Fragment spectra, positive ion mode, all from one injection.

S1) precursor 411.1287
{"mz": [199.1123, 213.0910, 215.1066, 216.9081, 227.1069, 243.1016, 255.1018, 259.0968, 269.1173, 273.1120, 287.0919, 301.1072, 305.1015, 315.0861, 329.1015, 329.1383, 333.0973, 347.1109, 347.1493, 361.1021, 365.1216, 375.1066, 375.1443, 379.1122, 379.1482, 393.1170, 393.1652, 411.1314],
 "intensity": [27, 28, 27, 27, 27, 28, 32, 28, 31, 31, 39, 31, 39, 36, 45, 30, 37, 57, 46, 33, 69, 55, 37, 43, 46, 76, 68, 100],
 "assignment": ["C14H15O+", "C14H13O2+", "C14H15O2+", "", "C15H15O2+", "C15H15O3+", "C16H15O3+", "C15H15O4+", "C17H17O3+", "C16H17O4+", "C16H15O5+", "C17H17O5+", "C16H17O6+", "C17H15O6+ (C2H8O4 lost)", "C18H17O6+ (CH6O4 lost)", "", "C17H17O7+ (C2H6O3 lost)", "", "", "", "", "", "", "", "", "", "", "C19H23O10+ (precursor)"]}
Ion formula C19H23O10+; adduct and structure open. Confidence 0.91. RT = 9.7 min

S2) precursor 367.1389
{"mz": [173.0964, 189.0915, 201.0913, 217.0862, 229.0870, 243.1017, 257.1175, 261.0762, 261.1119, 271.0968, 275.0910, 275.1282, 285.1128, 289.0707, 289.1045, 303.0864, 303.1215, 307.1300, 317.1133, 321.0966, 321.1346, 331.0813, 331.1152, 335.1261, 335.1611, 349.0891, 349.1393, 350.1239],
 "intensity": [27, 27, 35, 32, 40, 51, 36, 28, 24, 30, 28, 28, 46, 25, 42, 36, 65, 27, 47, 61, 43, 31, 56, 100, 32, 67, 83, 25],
 "assignment": ["C12H13O+", "C12H13O2+", "C13H13O2+", "C13H13O3+", "C14H13O3+", "C15H15O3+", "C16H17O3+", "C14H13O5+", "C15H17O4+", "C16H15O4+ (C2H8O4 lost)", "C15H15O5+ (C3H8O3 lost)", "C16H19O4+ (C2H4O4 lost)", "C17H17O4+ (CH6O4 lost)", "C15H13O6+ (C3H10O2 lost)", "", "C16H15O6+ (C2H8O2 lost)", "", "", "", "C16H17O7+ (C2H6O lost)", "C17H21O6+ (CH2O2 lost)", "", "", "", "", "", "", ""]}
C18H23O8+; most likely C18H22O8 as [M+H]+. No structure assigned. Confidence 0.94. RT = 9.7 min.
Chance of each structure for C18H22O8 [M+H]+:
  CC(O)C1OC(=O)CC2=C1C(O)C1OC(=O)C3(C)C(O)C4OC4C2(C)C13 0.06
  CC(O)c1oc(=O)cc2c1CC1OC(=O)C3(C)C(O)C(O)C(O)C2(C)C13 (in silico) 0.05
  other 0.89

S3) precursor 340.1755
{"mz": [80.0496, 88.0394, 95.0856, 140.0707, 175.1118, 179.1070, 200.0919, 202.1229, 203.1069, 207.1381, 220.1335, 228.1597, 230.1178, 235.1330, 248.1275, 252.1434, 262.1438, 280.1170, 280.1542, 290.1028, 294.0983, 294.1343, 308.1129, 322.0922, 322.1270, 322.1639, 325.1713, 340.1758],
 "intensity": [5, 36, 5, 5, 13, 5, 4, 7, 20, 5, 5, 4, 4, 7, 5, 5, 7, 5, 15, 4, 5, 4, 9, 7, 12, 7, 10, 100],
 "assignment": ["C5H6N+", "C3H6NO2+", "C7H11+", "C7H10NO2+", "C12H15O+", "C11H15O2+", "C9H14NO4+", "C13H16NO+", "C13H15O2+", "C13H19O2+", "C13H18NO2+", "C12H22NO3+", "C14H16NO2+", "C14H19O3+", "C14H18NO3+ (C3H8O3 lost)", "", "C15H20NO3+ (C2H6O3 lost)", "", "C15H22NO4+ (C2H4O2 lost)", "", "", "C15H20NO5+ (C2H6O lost)", "", "", "", "", "", "C17H26NO6+ (precursor)"]}
C17H26NO6+; most likely C17H25NO6 as [M+H]+. No structure assigned. Confidence 0.84. RT = 9.7 min

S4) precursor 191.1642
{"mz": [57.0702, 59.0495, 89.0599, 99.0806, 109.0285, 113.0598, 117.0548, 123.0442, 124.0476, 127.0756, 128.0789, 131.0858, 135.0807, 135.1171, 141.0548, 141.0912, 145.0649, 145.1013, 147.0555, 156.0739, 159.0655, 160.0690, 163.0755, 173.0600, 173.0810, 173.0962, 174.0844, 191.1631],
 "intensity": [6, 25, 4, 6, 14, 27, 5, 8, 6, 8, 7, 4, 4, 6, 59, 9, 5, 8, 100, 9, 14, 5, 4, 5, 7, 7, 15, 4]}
Ion formula C10H23O3+; adduct and structure open. A better scan would help confirm this. RT = 9.7 min

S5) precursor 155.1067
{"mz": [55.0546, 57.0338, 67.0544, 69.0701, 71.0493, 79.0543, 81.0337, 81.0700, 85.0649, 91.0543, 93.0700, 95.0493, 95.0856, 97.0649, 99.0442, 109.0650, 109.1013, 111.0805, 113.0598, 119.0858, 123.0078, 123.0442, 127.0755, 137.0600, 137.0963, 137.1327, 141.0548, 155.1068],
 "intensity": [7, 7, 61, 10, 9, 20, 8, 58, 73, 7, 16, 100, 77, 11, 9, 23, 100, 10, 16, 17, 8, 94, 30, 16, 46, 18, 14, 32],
 "assignment": ["C4H7+", "C3H5O+ (C6H10O lost)", "C5H7+ (C4H8O2 lost)", "C5H9+ (C4H6O2 lost)", "C4H7O+ (C5H8O lost)", "C6H7+ (C3H8O2 lost)", "C5H5O+ (C4H10O lost)", "C6H9+ (C3H6O2 lost)", "C5H9O+ (C4H6O lost)", "C7H7+ (C2H8O2 lost)", "C7H9+ (C2H6O2 lost)", "C6H7O+ (C3H8O lost)", "C7H11+ (C2H4O2 lost)", "C6H9O+ (C3H6O lost)", "C5H7O2+ (C4H8 lost)", "C7H9O+ (C2H6O lost)", "C8H13+ (CH2O2 lost)", "C7H11O+ (C2H4O lost)", "C6H9O2+ (C3H6 lost)", "C9H11+ (2 H2O lost)", "", "", "C7H11O2+ (C2H4 lost)", "", "C9H13O+ (H2O lost)", "", "", "C9H15O2+ (precursor)"]}
C9H15O2+; most likely C9H14O2 as [M+H]+. No structure assigned. Confidence 0.87. RT = 9.7 min

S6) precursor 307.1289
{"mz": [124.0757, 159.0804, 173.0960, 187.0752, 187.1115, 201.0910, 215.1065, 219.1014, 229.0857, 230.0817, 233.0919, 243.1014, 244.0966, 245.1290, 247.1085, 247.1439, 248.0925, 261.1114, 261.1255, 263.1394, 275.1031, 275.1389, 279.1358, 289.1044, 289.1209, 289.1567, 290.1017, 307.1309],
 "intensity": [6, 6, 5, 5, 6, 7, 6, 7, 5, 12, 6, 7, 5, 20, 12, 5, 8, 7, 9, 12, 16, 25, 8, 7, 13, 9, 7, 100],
 "assignment": ["C7H10NO+", "C11H11O+", "C12H13O+", "C12H11O2+", "C13H15O+", "C13H13O2+", "C14H15O2+ (CH4N2O3 lost)", "C13H15O3+ (C2H4N2O2 lost)", "C14H13O3+ (CH6N2O2 lost)", "C13H12NO3+ (C2H7NO2 lost)", "C12H13N2O3+ (C3H6O2 lost)", "", "C14H14NO3+ (CH5NO2 lost)", "C14H17N2O2+ (CH2O3 lost)", "C13H15N2O3+ (C2H4O2 lost)", "", "C13H14NO4+ (C2H5NO lost)", "", "", "C14H19N2O3+ (CO2 lost)", "C14H15N2O4+ (CH4O lost)", "", "", "", "", "", "C15H16NO5+ (NH3 lost)", "C15H19N2O5+ (precursor)"]}
Ion formula C15H19N2O5+; adduct and structure open. Confidence 0.99. RT = 9.7 min

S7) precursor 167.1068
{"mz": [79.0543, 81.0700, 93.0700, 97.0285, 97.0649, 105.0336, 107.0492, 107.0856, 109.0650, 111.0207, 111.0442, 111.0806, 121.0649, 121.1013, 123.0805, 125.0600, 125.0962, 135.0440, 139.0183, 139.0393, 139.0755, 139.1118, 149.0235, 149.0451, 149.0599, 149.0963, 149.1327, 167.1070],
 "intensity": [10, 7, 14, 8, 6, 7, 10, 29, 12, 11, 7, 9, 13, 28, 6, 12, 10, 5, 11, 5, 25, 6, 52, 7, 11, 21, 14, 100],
 "assignment": ["C6H7+ (C4H8O2 lost)", "C6H9+ (C4H6O2 lost)", "C7H9+ (C3H6O2 lost)", "C5H5O2+ (C5H10 lost)", "C6H9O+ (C4H6O lost)", "C7H5O+ (C3H10O lost)", "C7H7O+ (C3H8O lost)", "C8H11+ (C2H4O2 lost)", "C7H9O+ (C3H6O lost)", "", "C6H7O2+ (C4H8 lost)", "C7H11O+ (C3H4O lost)", "C8H9O+ (C2H6O lost)", "C9H13+ (CH2O2 lost)", "C8H11O+ (C2H4O lost)", "C7H9O2+ (C3H6 lost)", "C8H13O+ (C2H2O lost)", "", "", "", "C8H11O2+ (C2H4 lost)", "C9H15O+ (CO lost)", "", "", "", "C10H13O+ (H2O lost)", "", "C10H15O2+ (precursor)"]}
C10H15O2+; most likely C10H14O2 as [M+H]+. No structure assigned. Confidence 0.78. RT = 9.7 min

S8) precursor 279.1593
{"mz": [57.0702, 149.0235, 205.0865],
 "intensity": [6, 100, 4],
 "assignment": ["C4H9+", "C8H5O3+", ""]}
[M+H]+ of C16H22O4; a weak lead is Dibutyl phthalate, CCCCOC(=O)c1ccccc1C(=O)OCCCC or something close to it. Confidence 0.56. RT = 10.1 min.
Chance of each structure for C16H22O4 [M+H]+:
  Dibutyl phthalate, CCCCOC(=O)c1ccccc1C(=O)OCCCC 0.56
  Diisobutyl phthalate, CC(C)COC(=O)c1ccccc1C(=O)OCC(C)C 0.11
  Octyl hydrogen phthalate, CCCCCCCCOC(=O)c1ccccc1C(=O)O 0.06
  Butyl isobutyl phthalate, CCCCOC(=O)c1ccccc1C(=O)OCC(C)C 0.04
  other 0.23

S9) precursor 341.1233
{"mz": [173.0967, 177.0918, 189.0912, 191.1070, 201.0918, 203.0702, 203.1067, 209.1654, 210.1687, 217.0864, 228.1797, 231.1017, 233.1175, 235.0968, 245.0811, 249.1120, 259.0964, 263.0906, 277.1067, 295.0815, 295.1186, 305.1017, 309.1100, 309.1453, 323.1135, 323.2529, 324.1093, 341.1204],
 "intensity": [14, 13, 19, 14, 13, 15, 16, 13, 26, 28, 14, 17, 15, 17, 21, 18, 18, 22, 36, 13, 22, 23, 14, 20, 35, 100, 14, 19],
 "assignment": ["C12H13O+", "C11H13O2+", "C12H13O2+", "C12H15O2+", "C13H13O2+", "C12H11O3+", "C13H15O2+", "", "", "C13H13O3+", "", "C14H15O3+", "C14H17O3+", "C13H15O4+", "C14H13O4+ (C2H8O4 lost)", "C14H17O4+ (C2H4O4 lost)", "C15H15O4+ (CH6O4 lost)", "", "C15H17O5+ (CH2O2 + H2O lost)", "C14H15O7+ (C2H6O lost)", "C15H19O6+ (CH2O2 lost)", "C16H17O6+ (2 H2O lost)", "", "", "C16H19O7+ (H2O lost)", "", "", "C16H21O8+ (precursor)"]}
Ion formula probably C16H21O8+. A better scan would help confirm this. Confidence 0.76. RT = 10.1 min

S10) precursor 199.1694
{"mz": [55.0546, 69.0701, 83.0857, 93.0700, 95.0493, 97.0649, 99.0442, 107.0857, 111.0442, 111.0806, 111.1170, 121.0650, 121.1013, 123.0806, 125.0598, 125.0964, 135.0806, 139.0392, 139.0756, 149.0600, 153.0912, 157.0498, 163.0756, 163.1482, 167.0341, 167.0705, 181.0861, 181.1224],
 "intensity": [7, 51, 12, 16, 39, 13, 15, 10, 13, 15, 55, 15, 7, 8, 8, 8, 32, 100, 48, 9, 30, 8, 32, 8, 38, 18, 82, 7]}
C12H23O2+; most likely C12H22O2 as [M+H]+. No structure assigned. Much of the strong signal is not assigned to this ion. RT = 10.2 min

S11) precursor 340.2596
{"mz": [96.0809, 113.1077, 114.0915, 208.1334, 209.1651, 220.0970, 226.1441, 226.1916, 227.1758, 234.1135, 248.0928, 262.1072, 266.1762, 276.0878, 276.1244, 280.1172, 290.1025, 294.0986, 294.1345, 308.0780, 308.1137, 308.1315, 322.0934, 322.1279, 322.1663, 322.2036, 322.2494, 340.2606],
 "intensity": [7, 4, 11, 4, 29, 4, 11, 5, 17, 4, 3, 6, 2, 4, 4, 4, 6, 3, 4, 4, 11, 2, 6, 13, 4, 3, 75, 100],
 "assignment": ["C6H10N+", "C6H13N2+", "C6H12NO+", "C12H18NO2+", "C12H21N2O+", "", "C12H20NO3+", "C12H24N3O+", "C12H23N2O2+", "", "", "", "", "", "", "", "", "", "", "", "", "", "", "", "", "", "C18H32N3O2+ (H2O lost)", "C18H34N3O3+ (precursor)"]}
[M+H]+ of C18H33N3O3; best candidate, uncertain: O=C1CCCCCNC(=O)CCCCCNC(=O)CCCCCN1. Confidence 0.63. RT = 10.3 min.
Chance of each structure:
  O=C1CCCCCNC(=O)CCCCCNC(=O)CCCCCN1 as [M+H]+ 0.63
  6-[6-(6-aminohexanoylamino)hexanoylamino]hexanoic acid, NCCCCCC(=O)NCCCCCC(=O)NCCCCCC(=O)O as [M+H-H2O]+ 0.03
  other 0.34

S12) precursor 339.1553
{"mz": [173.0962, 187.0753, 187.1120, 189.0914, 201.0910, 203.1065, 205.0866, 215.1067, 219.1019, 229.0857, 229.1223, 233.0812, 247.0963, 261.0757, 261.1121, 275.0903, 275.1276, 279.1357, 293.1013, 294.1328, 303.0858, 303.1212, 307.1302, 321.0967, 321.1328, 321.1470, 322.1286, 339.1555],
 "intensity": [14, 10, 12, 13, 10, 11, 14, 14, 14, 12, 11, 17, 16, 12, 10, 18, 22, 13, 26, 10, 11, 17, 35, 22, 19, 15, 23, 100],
 "assignment": ["C12H13O+", "C12H11O2+", "C13H15O+", "C12H13O2+", "C13H13O2+", "C13H15O2+", "C12H13O3+", "C14H15O2+", "C13H15O3+", "C14H13O3+", "C15H17O2+", "C13H13O4+", "C14H15O4+ (C2H8N2O2 lost)", "C14H13O5+ (C2H10N2O lost)", "C15H17O4+ (CH6N2O2 lost)", "", "", "", "", "", "", "", "C15H19N2O5+ (CH4O lost)", "", "", "", "C16H20NO6+ (NH3 lost)", "C16H23N2O6+ (precursor)"]}
C16H23N2O6+; most likely C16H22N2O6 as [M+H]+. No structure assigned. Confidence 0.71. RT = 10.3 min

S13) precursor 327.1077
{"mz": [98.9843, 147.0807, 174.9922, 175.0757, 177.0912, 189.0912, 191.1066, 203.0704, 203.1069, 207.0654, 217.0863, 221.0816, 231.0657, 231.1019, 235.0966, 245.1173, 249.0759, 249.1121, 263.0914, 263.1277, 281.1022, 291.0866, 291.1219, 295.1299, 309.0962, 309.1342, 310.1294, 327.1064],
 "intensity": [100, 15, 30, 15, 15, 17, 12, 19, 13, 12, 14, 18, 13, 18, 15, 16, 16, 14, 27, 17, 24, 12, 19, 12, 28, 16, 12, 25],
 "assignment": ["", "C10H11O+", "", "C11H11O2+", "C11H13O2+", "C12H13O2+", "C12H15O2+", "C12H11O3+", "C13H15O2+", "C11H11O4+", "C13H13O3+", "C12H13O4+", "C13H11O4+ (C2H8O4 lost)", "C14H15O3+ (CH4O5 lost)", "C13H15O4+ (C2H4O4 lost)", "", "C13H13O5+ (C2H6O3 lost)", "C14H17O4+ (CH2O4 lost)", "C14H15O5+ (CH2O2 + H2O lost)", "", "C14H17O6+ (CH2O2 lost)", "C15H15O6+ (2 H2O lost)", "", "", "", "", "", "C15H19O8+ (precursor)"]}
C15H19O8+; most likely C15H18O8 as [M+H]+. No structure assigned. Confidence 0.79. RT = 10.3 min

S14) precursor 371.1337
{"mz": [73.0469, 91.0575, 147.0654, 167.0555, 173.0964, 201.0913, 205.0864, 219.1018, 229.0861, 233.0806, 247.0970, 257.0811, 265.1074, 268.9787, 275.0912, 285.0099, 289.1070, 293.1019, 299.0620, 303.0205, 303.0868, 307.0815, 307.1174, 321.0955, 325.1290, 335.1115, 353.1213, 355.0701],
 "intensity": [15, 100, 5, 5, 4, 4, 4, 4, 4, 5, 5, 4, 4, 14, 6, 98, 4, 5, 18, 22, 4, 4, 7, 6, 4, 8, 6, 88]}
Likely siloxane background ion. Confidence 0.95. RT = 10.3 min

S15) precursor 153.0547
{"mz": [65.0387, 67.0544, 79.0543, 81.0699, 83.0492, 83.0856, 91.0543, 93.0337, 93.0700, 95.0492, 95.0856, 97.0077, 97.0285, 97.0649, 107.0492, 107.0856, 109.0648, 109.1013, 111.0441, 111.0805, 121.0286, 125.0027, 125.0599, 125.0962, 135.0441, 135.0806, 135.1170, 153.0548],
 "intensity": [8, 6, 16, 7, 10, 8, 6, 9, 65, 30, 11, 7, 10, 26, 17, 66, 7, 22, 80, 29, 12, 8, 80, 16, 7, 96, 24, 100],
 "assignment": ["C5H5+ (C3H4O3 lost)", "C5H7+ (C3H2O3 lost)", "C6H7+ (C2H2O3 lost)", "C6H9+ (C2O3 lost)", "C5H7O+ (C3H2O2 lost)", "", "C7H7+ (CH2O3 lost)", "C6H5O+ (C2H4O2 lost)", "", "C6H7O+ (C2H2O2 lost)", "", "", "C5H5O2+ (C3H4O lost)", "C6H9O+ (C2O2 lost)", "C7H7O+ (CH2O2 lost)", "", "C7H9O+ (CO2 lost)", "", "C6H7O2+ (C2H2O lost)", "", "C7H5O2+ (CH4O lost)", "", "C7H9O2+ (CO lost)", "", "C8H7O2+ (H2O lost)", "", "", "C8H9O3+ (precursor)"]}
Ion formula C8H9O3+; adduct and structure open. Confidence 1.00. RT = 10.3 min

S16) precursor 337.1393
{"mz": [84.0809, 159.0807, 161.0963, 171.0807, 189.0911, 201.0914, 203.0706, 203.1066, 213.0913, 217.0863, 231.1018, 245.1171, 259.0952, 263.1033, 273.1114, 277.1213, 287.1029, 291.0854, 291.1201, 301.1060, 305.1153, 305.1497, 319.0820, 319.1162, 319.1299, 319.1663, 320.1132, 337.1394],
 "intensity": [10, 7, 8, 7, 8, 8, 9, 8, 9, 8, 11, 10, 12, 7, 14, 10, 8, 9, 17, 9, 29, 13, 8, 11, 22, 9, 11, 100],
 "assignment": ["C5H10N+", "C11H11O+", "C11H13O+", "C12H11O+", "C12H13O2+", "C13H13O2+", "C12H11O3+", "C13H15O2+", "C14H13O2+", "C13H13O3+", "C14H15O3+", "C15H17O3+ (CH4N2O3 lost)", "", "C13H15N2O4+ (C3H6O2 lost)", "", "", "C15H15N2O4+ (CH6O2 lost)", "", "", "", "", "", "", "", "C16H19N2O5+ (H2O lost)", "", "C16H18NO6+ (NH3 lost)", "C16H21N2O6+ (precursor)"]}
C16H21N2O6+; most likely C16H20N2O6 as [M+H]+. No structure assigned. A better scan would help confirm this. Confidence 0.73. RT = 10.4 min

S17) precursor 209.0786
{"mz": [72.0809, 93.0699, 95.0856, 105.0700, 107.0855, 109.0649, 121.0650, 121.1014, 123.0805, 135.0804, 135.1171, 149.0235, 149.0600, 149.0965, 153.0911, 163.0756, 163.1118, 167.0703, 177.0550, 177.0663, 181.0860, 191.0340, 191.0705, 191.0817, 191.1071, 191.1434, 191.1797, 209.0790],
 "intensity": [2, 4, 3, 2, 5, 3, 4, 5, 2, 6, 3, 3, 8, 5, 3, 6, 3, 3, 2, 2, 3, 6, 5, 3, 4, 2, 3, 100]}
Ion formula probably C9H14NaO4+. RT = 10.4 min

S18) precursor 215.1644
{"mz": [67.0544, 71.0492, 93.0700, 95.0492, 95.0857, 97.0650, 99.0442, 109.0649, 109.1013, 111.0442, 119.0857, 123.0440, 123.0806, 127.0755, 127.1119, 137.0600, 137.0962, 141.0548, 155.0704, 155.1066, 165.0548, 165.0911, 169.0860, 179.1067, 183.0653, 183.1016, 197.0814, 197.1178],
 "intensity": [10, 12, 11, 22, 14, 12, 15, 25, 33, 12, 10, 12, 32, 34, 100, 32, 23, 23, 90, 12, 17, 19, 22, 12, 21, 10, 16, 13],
 "assignment": ["C5H7+", "C4H7O+", "C7H9+", "C6H7O+", "C7H11+", "C6H9O+", "C5H7O2+", "C7H9O+", "C8H13+", "C6H7O2+", "C9H11+ (C3H12O3 lost)", "", "", "C7H11O2+ (C5H12O lost)", "C8H15O+ (C4H8O2 lost)", "", "C9H13O+ (C3H10O2 lost)", "", "", "C9H15O2+ (C3H8O lost)", "", "", "", "", "", "", "", ""]}
C12H23O3+; most likely C12H22O3 as [M+H]+. No structure assigned. Confidence 0.75. RT = 10.4 min

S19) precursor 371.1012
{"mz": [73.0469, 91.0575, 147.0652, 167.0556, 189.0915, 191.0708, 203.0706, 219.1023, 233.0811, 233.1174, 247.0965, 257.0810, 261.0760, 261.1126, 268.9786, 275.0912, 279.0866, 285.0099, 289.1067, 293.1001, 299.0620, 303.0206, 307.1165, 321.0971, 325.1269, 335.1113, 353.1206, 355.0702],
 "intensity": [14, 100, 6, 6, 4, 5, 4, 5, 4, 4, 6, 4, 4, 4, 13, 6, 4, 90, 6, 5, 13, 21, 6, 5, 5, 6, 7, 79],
 "assignment": ["", "C4H11S+", "", "", "", "C9H13F2S+", "", "C11H17F2S+", "", "", "C12H17F2OS+", "C13H15F2OS+", "", "C13H19F2OS+", "", "C13H17F2O2S+ (C2H2FN2Na lost)", "", "", "C14H19F2O2S+ (CFN2Na lost)", "", "", "", "", "", "", "", "", "C14H15F3N2NaO2S+ (CH4 lost)"]}
[M+Na]+ of C15H19F3N2O2S; a weak lead is COC(=O)CCN1CCN(c2cccc(SC(F)(F)F)c2)CC1 or something close to it. Confidence 0.55. RT = 10.4 min

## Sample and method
Source given for the study: environmental samples
Sample: material: algae extract 45% in marine DOM; method: laboratory 24; extract: PPL solid-phase extraction
Title: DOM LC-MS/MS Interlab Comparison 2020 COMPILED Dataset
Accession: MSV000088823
